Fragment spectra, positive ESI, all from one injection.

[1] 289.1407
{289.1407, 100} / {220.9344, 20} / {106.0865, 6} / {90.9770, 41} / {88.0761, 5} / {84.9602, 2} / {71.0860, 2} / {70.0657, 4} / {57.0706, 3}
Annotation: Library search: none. Formula: undetermined. By mass alone: 106.0865 C4H12NO2+, 88.0761 C4H10NO+, 70.0657 C4H8N+, 57.0706 C4H9+. Observed at 6.0 min.

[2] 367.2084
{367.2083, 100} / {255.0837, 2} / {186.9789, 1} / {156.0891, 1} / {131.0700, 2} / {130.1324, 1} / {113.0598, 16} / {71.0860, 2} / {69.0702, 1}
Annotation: C18H32NaO6+; most likely C18H32O6 as [M+Na]+. No structure assigned. Observed at 6.8 min.
Assigned peaks: 69.0702 = C5H9+; 71.0860 = C5H11+; 113.0598 = C6H9O2+; 131.0700 = C6H11O3+; 255.0837 = C10H16NaO6+ (C8H16 lost); 367.2083 = C18H32NaO6+ precursor

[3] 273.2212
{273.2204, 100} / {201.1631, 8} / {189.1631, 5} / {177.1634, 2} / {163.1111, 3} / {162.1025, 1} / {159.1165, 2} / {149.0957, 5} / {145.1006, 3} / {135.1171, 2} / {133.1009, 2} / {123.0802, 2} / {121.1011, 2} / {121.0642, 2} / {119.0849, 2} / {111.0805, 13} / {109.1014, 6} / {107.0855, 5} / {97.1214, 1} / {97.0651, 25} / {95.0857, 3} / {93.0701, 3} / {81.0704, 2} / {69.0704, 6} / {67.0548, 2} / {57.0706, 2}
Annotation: C19H29O+; most likely C19H28O as [M+H]+. No structure assigned. Observed at 8.0 min.
Assigned peaks: 57.0706 = C4H9+; 67.0548 = C5H7+; 69.0704 = C5H9+; 81.0704 = C6H9+ (C13H20O lost); 93.0701 = C7H9+ (C12H20O lost); 95.0857 = C7H11+ (C12H18O lost); 97.0651 = C6H9O+ (C13H20 lost); 107.0855 = C8H11+ (C11H18O lost); 109.1014 = C8H13+ (C11H16O lost); 111.0805 = C7H11O+ (C12H18 lost); 119.0849 = C9H11+ (C10H18O lost); 121.0642 = C8H9O+ (C11H20 lost); 121.1011 = C9H13+ (C10H16O lost); 123.0802 = C8H11O+ (C11H18 lost); 133.1009 = C10H13+ (C9H16O lost); 135.1171 = C10H15+ (C9H14O lost); 145.1006 = C11H13+ (C8H16O lost); 149.0957 = C10H13O+ (C9H16 lost); 159.1165 = C12H15+ (C7H14O lost); 163.1111 = C11H15O+ (C8H14 lost); 177.1634 = C13H21+ (C6H8O lost); 189.1631 = C14H21+ (C5H8O lost); 273.2204 = C19H29O+ precursor

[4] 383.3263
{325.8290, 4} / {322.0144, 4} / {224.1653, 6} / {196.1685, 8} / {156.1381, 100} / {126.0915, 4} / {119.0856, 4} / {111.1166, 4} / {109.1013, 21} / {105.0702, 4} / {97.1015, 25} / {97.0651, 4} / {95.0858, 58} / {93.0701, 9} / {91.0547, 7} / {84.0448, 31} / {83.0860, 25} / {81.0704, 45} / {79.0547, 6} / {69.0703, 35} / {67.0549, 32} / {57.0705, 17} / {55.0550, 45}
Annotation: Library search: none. Tentative formulas, best first: C22H43N2O3+ 0.80. The first would be C22H42N2O3 as [M+H]+. If C22H43N2O3+: fragments: 224.1653 C13H22NO2+, 156.1381 C9H18NO+, 126.0915 C7H12NO+, 109.1013 C8H13+, 97.1015 C7H13+, 97.0651 C6H9O+, 95.0858 C7H11+, 93.0701 C7H9+, 91.0547 C7H7+, 84.0448 C4H6NO+, 83.0860 C6H11+, 81.0704 C6H9+, 79.0547 C6H7+, 69.0703 C5H9+, 67.0549 C5H7+, 57.0705 C4H9+, 55.0550 C4H7+. Observed at 8.2 min.

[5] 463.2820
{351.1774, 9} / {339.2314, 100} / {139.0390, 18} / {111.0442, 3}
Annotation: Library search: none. Tentative formulas, best first: C23H44O7P+ 0.62; C28H40NaO4+ 0.09. The first would be C23H43O7P as [M+H]+. If C23H44O7P+: fragment formulas: 339.2314 C16H36O5P+, 139.0390 C7H7O3+. Observed at 9.0 min.

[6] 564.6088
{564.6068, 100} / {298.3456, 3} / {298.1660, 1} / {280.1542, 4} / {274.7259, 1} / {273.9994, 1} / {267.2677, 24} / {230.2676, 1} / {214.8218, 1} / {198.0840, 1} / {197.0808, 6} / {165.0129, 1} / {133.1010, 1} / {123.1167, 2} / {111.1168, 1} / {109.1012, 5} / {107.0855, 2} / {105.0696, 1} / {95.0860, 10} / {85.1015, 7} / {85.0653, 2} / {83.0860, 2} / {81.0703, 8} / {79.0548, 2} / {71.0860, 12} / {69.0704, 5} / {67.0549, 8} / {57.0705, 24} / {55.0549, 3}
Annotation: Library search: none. Tentative formulas, best first: C38H78NO+ 0.70. The first would be C38H77NO as [M+H]+. If C38H78NO+: fragment formulas: 267.2677 C18H35O+, 123.1167 C9H15+, 111.1168 C8H15+, 109.1012 C8H13+, 107.0855 C8H11+, 95.0860 C7H11+, 85.1015 C6H13+, 85.0653 C5H9O+, 83.0860 C6H11+, 81.0703 C6H9+, 79.0548 C6H7+, 71.0860 C5H11+, 69.0704 C5H9+, 67.0549 C5H7+, 57.0705 C4H9+, 55.0549 C4H7+. Observed at 9.1 min.

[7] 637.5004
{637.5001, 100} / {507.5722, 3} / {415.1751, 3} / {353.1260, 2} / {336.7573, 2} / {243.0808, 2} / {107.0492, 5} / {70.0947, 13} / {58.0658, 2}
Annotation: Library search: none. Formula: undetermined. By mass alone: 107.0492 C7H7O+, 58.0658 C3H8N+. Observed at 9.7 min.

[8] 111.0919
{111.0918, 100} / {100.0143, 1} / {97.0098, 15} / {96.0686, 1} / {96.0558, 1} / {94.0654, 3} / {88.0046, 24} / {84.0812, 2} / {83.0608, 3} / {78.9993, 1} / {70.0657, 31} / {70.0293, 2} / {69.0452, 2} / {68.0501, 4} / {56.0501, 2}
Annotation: Ion formula C6H11N2+; adduct and structure open. Observed at 9.8 min.

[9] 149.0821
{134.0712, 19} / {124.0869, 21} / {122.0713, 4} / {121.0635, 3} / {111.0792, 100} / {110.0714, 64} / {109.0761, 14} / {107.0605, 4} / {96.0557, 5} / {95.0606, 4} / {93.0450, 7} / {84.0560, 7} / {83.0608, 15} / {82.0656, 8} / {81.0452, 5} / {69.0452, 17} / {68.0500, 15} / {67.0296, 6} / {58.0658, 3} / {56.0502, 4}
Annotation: Best ion formula, uncertain: C7H9N4+. Observed at 10.3 min.

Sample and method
Acquired on: Q Exactive Plus
Preparation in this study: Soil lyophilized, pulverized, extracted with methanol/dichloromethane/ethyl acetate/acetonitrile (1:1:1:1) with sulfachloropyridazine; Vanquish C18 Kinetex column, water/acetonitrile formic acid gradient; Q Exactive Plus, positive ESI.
Sample metadata: extract: methanol/dichloromethane/ethyl acetate/acetonitrile 1:1:1:1; state: OK; material: backyard soil; setting: city: Oklahoma City; method: C18 reverse phase, positive mode, Q Exactive Plus
Title: Universtiy of Oklahoma USA soils 2019
Keywords: soil, citizen science
Repository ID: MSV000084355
